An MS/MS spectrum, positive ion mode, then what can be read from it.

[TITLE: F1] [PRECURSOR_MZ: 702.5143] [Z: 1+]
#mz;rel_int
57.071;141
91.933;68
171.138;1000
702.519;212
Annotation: Tentative formulas, best first: C38H72NO10+ (71% of fragment height). By mass alone: 57.071 C4H9+. tR 5.0 min.

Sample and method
Sample origin: Homo sapiens
Instrument: Q-Exactive
Preparation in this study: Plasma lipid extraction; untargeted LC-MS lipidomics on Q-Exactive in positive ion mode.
Material: plasma
Method: positive mode LC-MS, Q-Exactive
Clinical group: early-stage lung cancer
Dataset: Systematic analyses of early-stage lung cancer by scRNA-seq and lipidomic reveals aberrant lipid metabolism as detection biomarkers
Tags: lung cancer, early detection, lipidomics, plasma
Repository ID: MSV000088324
